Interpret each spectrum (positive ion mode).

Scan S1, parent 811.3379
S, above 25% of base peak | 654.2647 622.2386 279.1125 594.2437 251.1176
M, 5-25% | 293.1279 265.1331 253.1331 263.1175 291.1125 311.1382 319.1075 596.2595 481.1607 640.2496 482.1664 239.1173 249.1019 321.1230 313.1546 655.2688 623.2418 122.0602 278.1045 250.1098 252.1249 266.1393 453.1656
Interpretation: Low-mass fragments fit 122.0602 C7H8NO+. CE 27.5.

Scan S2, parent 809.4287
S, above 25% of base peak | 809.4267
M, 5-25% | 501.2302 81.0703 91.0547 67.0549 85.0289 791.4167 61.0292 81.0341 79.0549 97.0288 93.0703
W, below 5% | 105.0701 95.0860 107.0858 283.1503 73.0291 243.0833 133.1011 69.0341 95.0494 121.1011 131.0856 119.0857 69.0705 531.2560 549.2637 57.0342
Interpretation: Low-mass fragments fit 133.1011 C10H13+, 131.0856 C10H11+, 121.1011 C9H13+, 119.0857 C9H11+, 107.0858 C8H11+, 105.0701 C8H9+, 97.0288 C5H5O2+, 95.0860 C7H11+, 95.0494 C6H7O+, 93.0703 C7H9+, 91.0547 C7H7+, 85.0289 C4H5O2+, 81.0703 C6H9+, 81.0341 C5H5O+, 69.0705 C5H9+. CE 27.5.

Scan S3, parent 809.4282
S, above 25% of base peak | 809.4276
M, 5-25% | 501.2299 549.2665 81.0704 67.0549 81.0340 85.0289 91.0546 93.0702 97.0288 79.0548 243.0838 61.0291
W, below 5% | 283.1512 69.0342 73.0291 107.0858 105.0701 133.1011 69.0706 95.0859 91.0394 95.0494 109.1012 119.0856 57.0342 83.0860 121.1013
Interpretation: Low-mass fragments fit 133.1011 C10H13+, 121.1013 C9H13+, 119.0856 C9H11+, 109.1012 C8H13+, 107.0858 C8H11+, 105.0701 C8H9+, 97.0288 C5H5O2+, 95.0859 C7H11+, 95.0494 C6H7O+, 93.0702 C7H9+, 91.0546 C7H7+, 91.0394 C3H7O3+, 85.0289 C4H5O2+, 83.0860 C6H11+, 81.0704 C6H9+, 81.0340 C5H5O+, 79.0548 C6H7+. CE 27.5.

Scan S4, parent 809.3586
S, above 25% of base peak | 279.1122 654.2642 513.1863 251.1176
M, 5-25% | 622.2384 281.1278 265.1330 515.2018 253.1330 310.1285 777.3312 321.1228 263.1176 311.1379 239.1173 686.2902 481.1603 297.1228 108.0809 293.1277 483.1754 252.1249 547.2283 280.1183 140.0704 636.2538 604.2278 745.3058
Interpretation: Low-mass fragments fit 140.0704 C7H10NO2+, 108.0809 C7H10N+. CE 27.5.

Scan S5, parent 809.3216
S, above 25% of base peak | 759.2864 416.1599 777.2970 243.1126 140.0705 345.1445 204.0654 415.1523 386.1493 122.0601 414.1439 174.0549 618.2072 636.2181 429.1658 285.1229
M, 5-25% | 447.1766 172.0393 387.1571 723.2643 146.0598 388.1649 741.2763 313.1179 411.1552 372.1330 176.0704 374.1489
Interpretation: Losses from the precursor: CH4O to 777.2970. Low-mass fragments fit 146.0598 C9H8NO+, 140.0705 C7H10NO2+, 122.0601 C7H8NO+. CE 27.5.

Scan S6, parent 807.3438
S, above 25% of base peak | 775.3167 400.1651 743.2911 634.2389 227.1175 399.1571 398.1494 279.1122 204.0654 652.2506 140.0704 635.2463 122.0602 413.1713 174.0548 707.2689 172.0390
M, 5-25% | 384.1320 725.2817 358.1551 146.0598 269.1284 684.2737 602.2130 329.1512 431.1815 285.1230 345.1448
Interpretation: Low-mass fragments fit 146.0598 C9H8NO+, 140.0704 C7H10NO2+, 122.0602 C7H8NO+. CE 27.5.

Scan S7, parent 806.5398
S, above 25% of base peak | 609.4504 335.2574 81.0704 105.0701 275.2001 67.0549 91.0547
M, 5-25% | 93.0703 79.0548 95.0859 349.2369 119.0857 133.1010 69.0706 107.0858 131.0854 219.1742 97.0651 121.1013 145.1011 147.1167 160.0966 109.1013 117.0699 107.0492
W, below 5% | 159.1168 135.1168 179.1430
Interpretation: Low-mass fragments fit 160.0966 C7H14NO3+, 147.1167 C11H15+, 145.1011 C11H13+, 133.1010 C10H13+, 131.0854 C10H11+, 121.1013 C9H13+, 119.0857 C9H11+, 117.0699 C9H9+, 109.1013 C8H13+, 107.0858 C8H11+, 107.0492 C7H7O+, 105.0701 C8H9+, 97.0651 C6H9O+, 95.0859 C7H11+, 93.0703 C7H9+, 91.0547 C7H7+, 81.0704 C6H9+, 79.0548 C6H7+. CE 27.5.

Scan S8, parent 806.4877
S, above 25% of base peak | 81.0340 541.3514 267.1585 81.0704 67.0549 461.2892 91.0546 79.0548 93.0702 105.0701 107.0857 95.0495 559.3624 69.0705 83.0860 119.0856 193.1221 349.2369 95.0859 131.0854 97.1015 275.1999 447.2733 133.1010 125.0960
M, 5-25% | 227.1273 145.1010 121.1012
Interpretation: Low-mass fragments fit 145.1010 C11H13+, 133.1010 C10H13+, 131.0854 C10H11+, 125.0960 C8H13O+, 121.1012 C9H13+, 119.0856 C9H11+, 107.0857 C8H11+, 105.0701 C8H9+, 97.1015 C7H13+, 95.0859 C7H11+, 95.0495 C6H7O+, 93.0702 C7H9+, 91.0546 C7H7+, 83.0860 C6H11+, 81.0704 C6H9+, 81.0340 C5H5O+, 79.0548 C6H7+. CE 27.5.

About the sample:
Study organism: Ziziphus jujuba
Instrument: Q Exactive
Data set: Reference metabolome of Ziziphus jujuba, several tissues, redundant spectra removed
